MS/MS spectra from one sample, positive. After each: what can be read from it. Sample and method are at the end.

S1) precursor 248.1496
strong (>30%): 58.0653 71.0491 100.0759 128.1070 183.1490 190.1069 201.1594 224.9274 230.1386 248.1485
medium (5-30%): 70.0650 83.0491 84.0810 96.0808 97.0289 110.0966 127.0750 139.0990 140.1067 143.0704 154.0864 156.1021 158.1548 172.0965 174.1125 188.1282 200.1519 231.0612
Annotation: Tentative composition C11H22NO5+. (p = 0.85). Elutes at 1.1 min.
Peak assignments: 248.1485: C11H22NO5+ precursor | 230.1386: C11H20NO4+ (H2O lost) | 190.1069: C8H16NO4+ (C3H6O lost) | 188.1282: C9H18NO3+ (C2H4O2 lost) | 174.1125: C8H16NO3+ (C3H6O2 lost) | 172.0965: C8H14NO3+ (C3H8O2 lost) | 158.1548: C9H20NO+ (C2H2O4 lost) | 156.1021: C8H14NO2+ (C3H8O3 lost) | 154.0864: C8H12NO2+ (C3H10O3 lost) | 143.0704: C7H11O3+ (C4H11NO2 lost) | 140.1067: C8H14NO+ (C3H8O4 lost) | 128.1070: C7H14NO+ (C4H8O4 lost) | 127.0750: C7H11O2+ (C4H11NO3 lost) | 110.0966: C7H12N+ (C4H10O5 lost) | 100.0759: C5H10NO+ (C6H12O4 lost) | 97.0289: C5H5O2+ (C6H17NO3 lost) | 96.0808: C6H10N+ (C5H12O5 lost) | 84.0810: C5H10N+ (C6H12O5 lost) | 83.0491: C5H7O+ (C6H15NO4 lost) | 71.0491: C4H7O+ (C7H15NO4 lost) | 70.0650: C4H8N+ (C7H14O5 lost) | 58.0653: C3H8N+ (C8H14O5 lost)

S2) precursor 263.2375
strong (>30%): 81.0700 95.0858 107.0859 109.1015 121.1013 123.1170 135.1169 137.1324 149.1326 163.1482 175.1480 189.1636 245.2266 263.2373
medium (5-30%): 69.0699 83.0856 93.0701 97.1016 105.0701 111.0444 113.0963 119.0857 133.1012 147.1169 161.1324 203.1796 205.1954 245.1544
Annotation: The ion is C18H31O+. Likely class: Fatty Acyls. (p = 1.00). Elutes at 4.5 min.
Peak assignments: 263.2373: C18H31O+ precursor | 245.2266: C18H29+ (H2O lost) | 205.1954: C15H25+ (C3H6O lost) | 203.1796: C15H23+ (C3H8O lost) | 189.1636: C14H21+ (C4H10O lost) | 175.1480: C13H19+ (C5H12O lost) | 163.1482: C12H19+ (C6H12O lost) | 161.1324: C12H17+ (C6H14O lost) | 149.1326: C11H17+ (C7H14O lost) | 147.1169: C11H15+ (C7H16O lost) | 137.1324: C10H17+ (C8H14O lost) | 135.1169: C10H15+ (C8H16O lost) | 133.1012: C10H13+ (C8H18O lost) | 123.1170: C9H15+ (C9H16O lost) | 121.1013: C9H13+ (C9H18O lost) | 119.0857: C9H11+ (C9H20O lost) | 113.0963: C7H13O+ (C11H18 lost) | 109.1015: C8H13+ (C10H18O lost) | 107.0859: C8H11+ (C10H20O lost) | 105.0701: C8H9+ (C10H22O lost) | 97.1016: C7H13+ (C11H18O lost) | 95.0858: C7H11+ (C11H20O lost) | 93.0701: C7H9+ (C11H22O lost) | 83.0856: C6H11+ (C12H20O lost) | 81.0700: C6H9+ (C12H22O lost) | 69.0699: C5H9+ (C13H22O lost)

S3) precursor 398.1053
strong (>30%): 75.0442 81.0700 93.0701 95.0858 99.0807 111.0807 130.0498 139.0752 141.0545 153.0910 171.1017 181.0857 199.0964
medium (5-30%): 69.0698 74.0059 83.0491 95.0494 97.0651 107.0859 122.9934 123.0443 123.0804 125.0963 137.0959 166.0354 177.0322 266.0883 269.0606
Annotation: Tentative composition C15H21NNaO10+. Another ion of the same compound would help confirm this. (p = 0.77). Elutes at 2.6 min.
Peak assignments: 266.0883: C9H16NO8+ (C6H5NaO2 lost) | 199.0964: C10H15O4+ (C5H6NNaO6 lost) | 181.0857: C10H13O3+ | 171.1017: C9H15O3+ | 166.0354: C4H8NO6+ | 153.0910: C9H13O2+ | 141.0545: C7H9O3+ | 139.0752: C8H11O2+ | 137.0959: C9H13O+ | 130.0498: C5H8NO3+ | 125.0963: C8H13O+ | 123.0804: C8H11O+ | 123.0443: C7H7O2+ | 122.9934: C2H3O6+ | 111.0807: C7H11O+ | 107.0859: C8H11+ | 99.0807: C6H11O+ | 97.0651: C6H9O+ | 95.0858: C7H11+ | 95.0494: C6H7O+ | 93.0701: C7H9+ | 83.0491: C5H7O+ | 81.0700: C6H9+ | 75.0442: C3H7O2+ | 69.0698: C5H9+

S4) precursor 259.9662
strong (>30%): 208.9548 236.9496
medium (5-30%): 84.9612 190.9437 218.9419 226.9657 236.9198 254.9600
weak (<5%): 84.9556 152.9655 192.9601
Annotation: Reads as inorganic or metal-containing ion. (p = 0.80). Elutes at 0.7 min.

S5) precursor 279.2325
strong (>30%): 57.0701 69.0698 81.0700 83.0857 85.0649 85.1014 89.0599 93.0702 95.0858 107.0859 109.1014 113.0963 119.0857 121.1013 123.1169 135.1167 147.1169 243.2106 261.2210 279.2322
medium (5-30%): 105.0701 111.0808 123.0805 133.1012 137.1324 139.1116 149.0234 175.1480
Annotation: The ion is C18H31O2+. A better scan would help confirm this. (p = 0.98). Elutes at 5.7 min.
Peak assignments: 279.2322: C18H31O2+ precursor | 261.2210: C18H29O+ (H2O lost) | 243.2106: C18H27+ (2 H2O lost) | 175.1480: C13H19+ (C5H12O2 lost) | 147.1169: C11H15+ (C7H16O2 lost) | 139.1116: C9H15O+ (C9H16O lost) | 137.1324: C10H17+ (C8H14O2 lost) | 135.1167: C10H15+ (C8H16O2 lost) | 133.1012: C10H13+ (C8H18O2 lost) | 123.1169: C9H15+ (C9H16O2 lost) | 123.0805: C8H11O+ (C10H20O lost) | 121.1013: C9H13+ (C9H18O2 lost) | 119.0857: C9H11+ (C9H20O2 lost) | 113.0963: C7H13O+ (C11H18O lost) | 111.0808: C7H11O+ (C11H20O lost) | 109.1014: C8H13+ (C10H18O2 lost) | 107.0859: C8H11+ (C10H20O2 lost) | 105.0701: C8H9+ (C10H22O2 lost) | 95.0858: C7H11+ (C11H20O2 lost) | 93.0702: C7H9+ (C11H22O2 lost) | 85.1014: C6H13+ (C12H18O2 lost) | 85.0649: C5H9O+ (C13H22O lost) | 83.0857: C6H11+ (C12H20O2 lost) | 81.0700: C6H9+ (C12H22O2 lost) | 69.0698: C5H9+ | 57.0701: C4H9+

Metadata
Source given for the study: Cyanobacteria
MS platform: Q Exactive
Preparation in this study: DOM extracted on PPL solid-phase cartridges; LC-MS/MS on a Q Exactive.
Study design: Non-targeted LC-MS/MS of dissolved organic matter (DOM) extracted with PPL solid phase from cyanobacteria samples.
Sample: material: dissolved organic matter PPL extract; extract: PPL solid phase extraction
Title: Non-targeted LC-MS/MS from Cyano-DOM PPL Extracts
